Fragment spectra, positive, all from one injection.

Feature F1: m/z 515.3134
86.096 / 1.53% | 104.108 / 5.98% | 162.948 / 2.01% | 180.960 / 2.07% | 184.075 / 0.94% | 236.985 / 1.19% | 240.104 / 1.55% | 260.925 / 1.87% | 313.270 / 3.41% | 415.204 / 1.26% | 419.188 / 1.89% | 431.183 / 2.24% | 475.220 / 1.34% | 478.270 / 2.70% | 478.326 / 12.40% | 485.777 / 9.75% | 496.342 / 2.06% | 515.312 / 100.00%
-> Low-mass fragments fit 104.108 C5H14NO+, 86.096 C5H12N+. Possible markers: 104.108 (choline). No confident formula. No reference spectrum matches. It comes off at 1.7 min.

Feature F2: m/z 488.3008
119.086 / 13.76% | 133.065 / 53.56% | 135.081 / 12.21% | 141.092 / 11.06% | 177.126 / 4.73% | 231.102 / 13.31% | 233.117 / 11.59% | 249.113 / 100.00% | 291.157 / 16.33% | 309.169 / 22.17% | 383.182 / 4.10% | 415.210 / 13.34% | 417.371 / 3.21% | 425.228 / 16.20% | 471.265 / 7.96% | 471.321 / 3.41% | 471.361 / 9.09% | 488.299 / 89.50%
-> Best ion formula, uncertain: C28H42NO6+. (p = 0.89). It comes off at 1.4 min.
Assigned peaks: 488.299: precursor | 415.210: C24H31O6+ loss of C4H11N | 309.169: C17H25O5+ | 249.113: C14H17O4+ | 233.117: C14H17O3+ | 231.102: C14H15O3+ | 141.092: C8H13O2+ | 135.081: C9H11O+ | 133.065: C9H9O+ | 119.086: C9H11+

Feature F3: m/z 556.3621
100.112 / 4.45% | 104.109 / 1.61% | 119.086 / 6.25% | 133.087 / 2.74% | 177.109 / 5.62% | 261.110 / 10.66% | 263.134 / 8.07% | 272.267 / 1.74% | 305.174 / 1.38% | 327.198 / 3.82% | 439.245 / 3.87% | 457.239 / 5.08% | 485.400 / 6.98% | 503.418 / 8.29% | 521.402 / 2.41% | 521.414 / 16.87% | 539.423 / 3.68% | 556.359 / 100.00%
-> Low-mass fragments fit 133.087 C6H13O3+, 119.086 C9H11+, 100.112 C6H14N+. Possible markers: 133.087 (polyethylene glycol unit). No confident formula. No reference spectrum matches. It comes off at 1.1 min.

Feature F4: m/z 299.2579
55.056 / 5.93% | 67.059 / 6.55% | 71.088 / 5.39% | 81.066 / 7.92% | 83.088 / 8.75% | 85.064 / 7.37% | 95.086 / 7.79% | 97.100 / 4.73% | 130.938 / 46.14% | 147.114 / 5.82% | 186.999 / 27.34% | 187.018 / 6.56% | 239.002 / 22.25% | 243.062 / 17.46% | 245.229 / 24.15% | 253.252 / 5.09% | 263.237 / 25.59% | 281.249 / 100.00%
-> Neutral losses: H2O to 281.249, 2 H2O to 263.237. Low-mass fragments fit 95.086 C7H11+. No confident formula. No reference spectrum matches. It comes off at 1.0 min.

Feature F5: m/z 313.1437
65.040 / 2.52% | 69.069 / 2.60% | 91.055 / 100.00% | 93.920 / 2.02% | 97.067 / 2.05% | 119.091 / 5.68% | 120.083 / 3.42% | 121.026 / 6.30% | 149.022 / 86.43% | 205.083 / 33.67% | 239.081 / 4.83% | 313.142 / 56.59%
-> Best ion formula, uncertain: C19H21O4+. This scan alone may not settle the call. It comes off at 1.0 min.

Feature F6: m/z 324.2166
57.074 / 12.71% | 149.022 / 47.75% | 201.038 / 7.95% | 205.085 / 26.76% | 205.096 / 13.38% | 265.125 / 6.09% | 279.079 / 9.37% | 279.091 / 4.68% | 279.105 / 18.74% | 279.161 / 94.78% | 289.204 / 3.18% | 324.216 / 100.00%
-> Ion formula C18H30NO4+; adduct and structure open. This scan alone may not settle the call. It comes off at 1.2 min.

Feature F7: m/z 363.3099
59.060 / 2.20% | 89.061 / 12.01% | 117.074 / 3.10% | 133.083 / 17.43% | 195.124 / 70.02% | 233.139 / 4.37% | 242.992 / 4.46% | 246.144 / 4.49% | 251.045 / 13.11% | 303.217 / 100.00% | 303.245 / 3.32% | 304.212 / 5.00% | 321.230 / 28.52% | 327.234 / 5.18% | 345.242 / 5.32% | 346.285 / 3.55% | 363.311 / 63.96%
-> Best ion formula, uncertain: C20H43O5+. This scan alone may not settle the call. It comes off at 1.9 min.

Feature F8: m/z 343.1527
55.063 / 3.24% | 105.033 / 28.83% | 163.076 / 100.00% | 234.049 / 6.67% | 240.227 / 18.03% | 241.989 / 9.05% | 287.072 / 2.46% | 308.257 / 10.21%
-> [M+H]+ of C20H22O5; best candidate, uncertain: Di(propylene glycol) dibenzoate, CC(COCC(C)OC(=O)c1ccccc1)OC(=O)c1ccccc1. Class: Benzene and substituted derivatives. This scan alone may not settle the call. (p = 0.57). It comes off at 1.0 min.
Candidates for C20H22O5 [M+H]+, with the chance of each: Di(propylene glycol) dibenzoate, CC(COCC(C)OC(=O)c1ccccc1)OC(=O)c1ccccc1 (0.57) | 2-(2-benzoyloxypropoxy)propyl benzoate, CC(COC(=O)c1ccccc1)OCC(C)OC(=O)c1ccccc1 (0.10) | 3-(3-benzoyloxypropoxy)propyl benzoate, O=C(OCCCOCCCOC(=O)c1ccccc1)c1ccccc1 (0.09) | 2-(1-benzoyloxypropan-2-yloxy)propyl benzoate, CC(COC(=O)c1ccccc1)OC(C)COC(=O)c1ccccc1 (0.08) | something else (0.16)
Assigned peaks: 163.076: C10H11O2+ | 105.033: C7H5O+

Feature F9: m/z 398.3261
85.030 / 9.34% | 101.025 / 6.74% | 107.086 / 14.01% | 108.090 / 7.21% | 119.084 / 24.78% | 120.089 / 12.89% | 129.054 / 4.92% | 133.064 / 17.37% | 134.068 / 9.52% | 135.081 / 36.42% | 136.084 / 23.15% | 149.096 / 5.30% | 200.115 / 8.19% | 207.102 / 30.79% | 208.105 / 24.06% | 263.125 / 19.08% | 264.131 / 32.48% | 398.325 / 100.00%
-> Best ion formula, uncertain: C23H44NO4+. It comes off at 1.2 min.

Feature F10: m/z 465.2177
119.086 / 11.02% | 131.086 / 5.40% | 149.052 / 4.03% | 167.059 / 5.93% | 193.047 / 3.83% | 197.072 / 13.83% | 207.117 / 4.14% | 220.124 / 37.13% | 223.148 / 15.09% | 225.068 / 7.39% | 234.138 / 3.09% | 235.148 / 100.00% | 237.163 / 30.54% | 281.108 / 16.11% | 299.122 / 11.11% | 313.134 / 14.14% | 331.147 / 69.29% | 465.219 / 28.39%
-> Low-mass fragments fit 131.086 C10H11+, 119.086 C9H11+. No confident formula. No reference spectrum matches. It comes off at 2.0 min.

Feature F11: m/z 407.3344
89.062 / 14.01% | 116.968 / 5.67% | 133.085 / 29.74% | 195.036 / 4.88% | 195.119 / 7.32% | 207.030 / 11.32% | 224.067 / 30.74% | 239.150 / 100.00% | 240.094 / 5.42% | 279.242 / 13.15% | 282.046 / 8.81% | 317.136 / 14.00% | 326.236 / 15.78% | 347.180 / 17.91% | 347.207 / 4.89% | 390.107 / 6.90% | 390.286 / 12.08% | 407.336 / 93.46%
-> Tentatively Laureth-5, CCCCCCCCCCCCOCCOCCOCCOCCOCCO or a related isomer (C22H46O6, [M+H]+). (p = 0.56). It comes off at 1.8 min.
Candidates for C22H46O6 [M+H]+, with the chance of each: Laureth-5, CCCCCCCCCCCCOCCOCCOCCOCCOCCO (0.47) | something else (0.53)
Assigned peaks: 407.336: precursor | 239.150: C10H23O6+

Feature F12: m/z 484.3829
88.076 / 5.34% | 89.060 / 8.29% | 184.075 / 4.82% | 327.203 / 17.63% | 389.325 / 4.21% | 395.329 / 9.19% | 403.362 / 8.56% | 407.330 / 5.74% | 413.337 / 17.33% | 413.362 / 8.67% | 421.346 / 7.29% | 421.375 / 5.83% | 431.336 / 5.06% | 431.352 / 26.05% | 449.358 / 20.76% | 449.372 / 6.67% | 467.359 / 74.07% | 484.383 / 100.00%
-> Tentatively CCCCCCCCCCOCCOCCOCCOCCOCCOCCOCCO or a related isomer (C24H50O8, [M+NH4]+). (p = 0.58). It comes off at 1.2 min.
Candidates for C24H50O8 [M+NH4]+, with the chance of each: CCCCCCCCCCOCCOCCOCCOCCOCCOCCOCCO (0.58) | something else (0.42)
Assigned peaks: 484.383: precursor | 467.359: C24H51O8+ loss of NH3 | 431.336: C24H47O6+ loss of 2 H2O + NH3 | 389.325: C22H45O5+ loss of C2H9NO3 | 327.203: C14H31O8+ | 89.060: C4H9O2+

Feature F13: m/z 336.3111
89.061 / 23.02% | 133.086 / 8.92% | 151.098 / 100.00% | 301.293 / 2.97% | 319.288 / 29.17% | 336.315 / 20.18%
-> [M+NH4]+ of C18H38O4; probably Triethylene Glycol Monododecyl Ether, CCCCCCCCCCCCOCCOCCOCCO or a near isomer. (p = 0.70). It comes off at 1.9 min.
Candidates for C18H38O4 [M+NH4]+, with the chance of each: Triethylene Glycol Monododecyl Ether, CCCCCCCCCCCCOCCOCCOCCO (0.70) | 2-[2-[2-(10-methylundecoxy)ethoxy]ethoxy]ethanol, CC(C)CCCCCCCCCOCCOCCOCCO (0.06) | 2-[2-[2-(3-methylundecoxy)ethoxy]ethoxy]ethanol, CCCCCCCCC(C)CCOCCOCCOCCO (0.05) | 2-[2-[2-(9-methylundecoxy)ethoxy]ethoxy]ethanol, CCC(C)CCCCCCCCOCCOCCOCCO (0.04) | 2-[2-[2-(5-methylundecoxy)ethoxy]ethoxy]ethanol, CCCCCCC(C)CCCCOCCOCCOCCO (0.03) | something else (0.12)
Assigned peaks: 151.098: C6H15O4+

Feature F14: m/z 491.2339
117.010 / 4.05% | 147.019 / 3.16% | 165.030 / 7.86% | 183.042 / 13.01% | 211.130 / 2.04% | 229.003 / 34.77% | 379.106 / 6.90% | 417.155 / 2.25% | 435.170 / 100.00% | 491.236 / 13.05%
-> Best ion formula, uncertain: C23H41O7P2+. Class: Benzene and substituted derivatives. (p = 0.59). It comes off at 2.0 min.
Assigned peaks: 491.236: precursor | 435.170: C19H33O7P2+ loss of C4H8 | 379.106: C15H25O7P2+ | 229.003: C5H11O6P2+ | 165.030: C5H10O4P+

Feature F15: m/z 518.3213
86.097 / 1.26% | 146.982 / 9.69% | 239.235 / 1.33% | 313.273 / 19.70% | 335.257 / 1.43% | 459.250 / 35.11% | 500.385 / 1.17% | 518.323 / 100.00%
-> Tentatively the lipid LPC 16:0 (C24H50NO7P, [M+Na]+). (p = 0.64). It comes off at 1.5 min.
Assigned peaks: 518.323: precursor | 459.250: C21H41NaO7P+ loss of C3H9N | 313.273: C19H37O3+ | 146.982: C2H5NaO4P+

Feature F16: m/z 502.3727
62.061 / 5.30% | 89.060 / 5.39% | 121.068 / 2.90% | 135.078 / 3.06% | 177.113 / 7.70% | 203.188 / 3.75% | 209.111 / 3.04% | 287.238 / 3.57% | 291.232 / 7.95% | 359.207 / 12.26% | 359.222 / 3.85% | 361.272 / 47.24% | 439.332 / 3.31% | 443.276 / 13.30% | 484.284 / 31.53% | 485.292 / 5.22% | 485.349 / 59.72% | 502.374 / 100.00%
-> Tentatively CCCCCCCCCc1ccc(OCCOCCOCCOCCOCCOCCO)cc1 or a related isomer (C27H48O7, [M+NH4]+). It comes off at 1.5 min.

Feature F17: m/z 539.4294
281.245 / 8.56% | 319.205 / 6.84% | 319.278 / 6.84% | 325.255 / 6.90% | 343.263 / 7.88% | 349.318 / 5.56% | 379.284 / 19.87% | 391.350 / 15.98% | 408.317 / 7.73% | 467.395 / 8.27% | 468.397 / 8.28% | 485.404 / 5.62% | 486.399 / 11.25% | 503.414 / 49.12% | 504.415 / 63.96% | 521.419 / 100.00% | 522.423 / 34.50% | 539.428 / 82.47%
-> Best ion formula, uncertain: C32H59O6+. This scan alone may not settle the call. (p = 0.74). It comes off at 1.6 min.
Assigned peaks: 539.428: precursor | 521.419: C32H57O5+ loss of H2O | 504.415: C32H56O4+• | 379.284: C23H39O4+

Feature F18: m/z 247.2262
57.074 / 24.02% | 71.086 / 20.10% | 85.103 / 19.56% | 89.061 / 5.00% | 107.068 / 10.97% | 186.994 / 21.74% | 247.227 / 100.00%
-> Best ion formula, uncertain: C14H31O3+. This scan alone may not settle the call. It comes off at 1.2 min.

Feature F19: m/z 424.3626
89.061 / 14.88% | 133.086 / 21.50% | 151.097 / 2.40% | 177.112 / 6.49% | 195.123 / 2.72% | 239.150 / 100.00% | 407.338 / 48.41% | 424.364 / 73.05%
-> [M+NH4]+ of C22H46O6; probably Laureth-5, CCCCCCCCCCCCOCCOCCOCCOCCOCCO or a near isomer. (p = 0.78). It comes off at 1.9 min.
Candidates for C22H46O6 [M+NH4]+, with the chance of each: Laureth-5, CCCCCCCCCCCCOCCOCCOCCOCCOCCO (0.78) | CCCCCCCCCCC(C)OCCOCCOCCOCCOCCO (0.04) | something else (0.18)
Assigned peaks: 424.364: precursor | 407.338: C22H47O6+ loss of NH3 | 239.150: C10H23O6+

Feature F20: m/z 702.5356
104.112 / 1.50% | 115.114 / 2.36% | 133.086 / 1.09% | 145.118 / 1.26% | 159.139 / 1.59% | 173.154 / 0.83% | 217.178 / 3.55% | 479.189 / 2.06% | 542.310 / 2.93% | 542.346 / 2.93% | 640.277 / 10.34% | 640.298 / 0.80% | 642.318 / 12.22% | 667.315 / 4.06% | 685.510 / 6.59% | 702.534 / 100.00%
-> Neutral losses: NH3 to 685.510. Low-mass fragments fit 159.139 C9H19O2+. No confident formula. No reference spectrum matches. It comes off at 1.3 min.

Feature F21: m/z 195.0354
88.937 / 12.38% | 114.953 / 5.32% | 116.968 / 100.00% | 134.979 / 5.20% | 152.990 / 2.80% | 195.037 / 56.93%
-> Likely inorganic or metal-containing ion. (p = 0.80). It comes off at 1.2 min.

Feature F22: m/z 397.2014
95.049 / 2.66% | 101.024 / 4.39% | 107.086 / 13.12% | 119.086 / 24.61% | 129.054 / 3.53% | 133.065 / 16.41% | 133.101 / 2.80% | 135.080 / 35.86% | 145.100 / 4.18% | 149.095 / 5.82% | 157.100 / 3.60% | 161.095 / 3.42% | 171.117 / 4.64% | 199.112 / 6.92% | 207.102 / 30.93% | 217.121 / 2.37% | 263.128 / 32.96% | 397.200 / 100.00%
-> Best ion formula, uncertain: C24H29O5+. (p = 0.58). It comes off at 1.2 min.
Candidates for C24H30O6 [M+H-H2O]+, with the chance of each: Dimethyldibenzylidene sorbitol, Cc1ccc(C2OC3COC(c4ccc(C)c(C)c4)OC3C(C(O)CO)O2)cc1C (0.10) | Cc1cc(C)cc(C2OC3COC(c4cc(C)cc(C)c4)OC3C(C(O)CO)O2)c1 (0.03) | something else (0.87)
Assigned peaks: 397.200: precursor | 263.128: C15H19O4+ | 217.121: C14H17O2+ | 207.102: C12H15O3+ | 199.112: C14H15O+ | 171.117: C13H15+ | 161.095: C11H13O+ | 157.100: C12H13+ | 149.095: C10H13O+ | 145.100: C11H13+ | 135.080: C9H11O+ | 133.101: C10H13+ | 133.065: C9H9O+ | 129.054: C6H9O3+ | 119.086: C9H11+ | 107.086: C8H11+ | 101.024: C4H5O3+ | 95.049: C6H7O+

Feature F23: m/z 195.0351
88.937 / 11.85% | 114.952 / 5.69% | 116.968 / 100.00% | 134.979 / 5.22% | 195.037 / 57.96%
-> Likely inorganic or metal-containing ion. (p = 0.80). It comes off at 1.6 min.

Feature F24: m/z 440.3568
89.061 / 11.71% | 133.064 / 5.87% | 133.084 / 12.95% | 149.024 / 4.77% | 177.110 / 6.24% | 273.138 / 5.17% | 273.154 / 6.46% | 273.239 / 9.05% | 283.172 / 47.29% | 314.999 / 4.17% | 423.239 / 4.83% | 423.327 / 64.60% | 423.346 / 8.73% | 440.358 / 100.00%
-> Best ion formula, uncertain: C22H50NO7+. This scan alone may not settle the call. It comes off at 1.2 min.

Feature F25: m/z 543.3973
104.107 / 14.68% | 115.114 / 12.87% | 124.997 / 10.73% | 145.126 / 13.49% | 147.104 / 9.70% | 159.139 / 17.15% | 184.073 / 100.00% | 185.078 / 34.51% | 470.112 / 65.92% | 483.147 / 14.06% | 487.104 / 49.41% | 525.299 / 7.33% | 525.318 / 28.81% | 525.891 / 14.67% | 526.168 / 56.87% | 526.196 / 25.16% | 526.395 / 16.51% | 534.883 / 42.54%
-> Low-mass fragments fit 159.139 C9H19O2+, 104.107 C5H14NO+. No confident formula. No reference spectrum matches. It comes off at 1.0 min.

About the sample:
Organism: Homo sapiens
Run details: time: baseline; clinical group: stopped therapy within 6 months due to arthralgia; treatment: before aromatase inhibitor therapy; material: serum; method: positive mode
Dataset: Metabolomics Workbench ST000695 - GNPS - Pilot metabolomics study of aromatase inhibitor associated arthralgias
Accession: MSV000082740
